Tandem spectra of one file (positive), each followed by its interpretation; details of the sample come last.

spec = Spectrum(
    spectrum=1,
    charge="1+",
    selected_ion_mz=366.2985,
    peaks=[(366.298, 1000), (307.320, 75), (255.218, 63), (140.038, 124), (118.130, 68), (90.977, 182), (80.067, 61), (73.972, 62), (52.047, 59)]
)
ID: Composition C20H41NNaO3+; not identified further. This ion alone may not settle the call. Retention time: 5.2 min.

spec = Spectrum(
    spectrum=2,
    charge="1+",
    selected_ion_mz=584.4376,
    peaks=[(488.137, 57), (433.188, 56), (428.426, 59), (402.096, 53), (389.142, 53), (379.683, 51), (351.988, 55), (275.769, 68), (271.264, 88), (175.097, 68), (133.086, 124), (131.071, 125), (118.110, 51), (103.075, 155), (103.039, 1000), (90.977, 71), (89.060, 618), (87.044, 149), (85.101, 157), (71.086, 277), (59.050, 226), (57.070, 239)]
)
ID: [M+NH4]+ of C29H58O10; a weak lead is CCCCCCCCCCCCCOCCOCCOCCOCCOCCOCCOCCOCC(=O)O or something close to it. Estimated probability 0.50. Retention time: 6.3 min.
Ranked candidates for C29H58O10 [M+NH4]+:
  41% CCCCCCCCCCCCCOCCOCCOCCOCCOCCOCCOCCOCC(=O)O
  5% CCCCCCCCCCCCOCCOCCOCCOCCOCCOCCOCCOCC(=O)OC
  4% CCCCCCCCCOCCOCCOCCOCCOCCOCCOCCOCC(=O)OC(C)(C)C (in silico)
  50% something else
Assigned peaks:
  271.264 C17H35O2+
  175.097 C8H15O4+
  133.086 C6H13O3+
  131.071 C6H11O3+
  103.075 C5H11O2+
  103.039 C4H7O3+
  89.060 C4H9O2+
  87.044 C4H7O2+
  85.101 C6H13+
  71.086 C5H11+
  59.050 C3H7O+
  57.070 C4H9+

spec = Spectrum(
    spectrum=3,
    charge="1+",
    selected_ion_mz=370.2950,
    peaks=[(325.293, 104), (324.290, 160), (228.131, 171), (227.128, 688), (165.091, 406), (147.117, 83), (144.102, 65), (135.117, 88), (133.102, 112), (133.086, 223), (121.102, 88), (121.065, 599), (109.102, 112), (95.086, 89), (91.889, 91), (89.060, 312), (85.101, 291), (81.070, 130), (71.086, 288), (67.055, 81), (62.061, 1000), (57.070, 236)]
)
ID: Best ion formula, uncertain: C21H40NO4+. A better scan would help confirm this. Estimated probability 0.67. Retention time: 5.9 min.
Assigned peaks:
  324.290 C20H38NO2+ (CH2O2 lost)
  227.128 C12H19O4+ (C9H21N lost)
  165.091 C10H13O2+
  147.117 C11H15+
  135.117 C10H15+
  133.102 C10H13+
  121.102 C9H13+
  121.065 C8H9O+
  109.102 C8H13+
  95.086 C7H11+
  85.101 C6H13+
  81.070 C6H9+
  71.086 C5H11+
  67.055 C5H7+
  57.070 C4H9+

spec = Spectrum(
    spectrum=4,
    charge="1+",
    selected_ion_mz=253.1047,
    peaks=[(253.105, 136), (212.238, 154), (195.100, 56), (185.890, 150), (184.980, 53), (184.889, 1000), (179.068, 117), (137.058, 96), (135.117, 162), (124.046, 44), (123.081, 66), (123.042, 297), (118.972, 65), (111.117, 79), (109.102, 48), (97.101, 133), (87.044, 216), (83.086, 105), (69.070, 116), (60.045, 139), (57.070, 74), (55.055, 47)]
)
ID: Best ion formula, uncertain: C11H18NaO5+. The call may need more than this one scan. Retention time: 8.2 min.

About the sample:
Organism or sample type: Homo sapiens
Instrument: Q Exactive
Study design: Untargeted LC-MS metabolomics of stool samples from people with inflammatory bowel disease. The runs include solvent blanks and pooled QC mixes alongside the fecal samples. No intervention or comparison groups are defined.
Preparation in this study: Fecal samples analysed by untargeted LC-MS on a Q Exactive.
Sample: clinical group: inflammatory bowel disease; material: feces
Study: IBD Stool Samples Metabolomics
Repository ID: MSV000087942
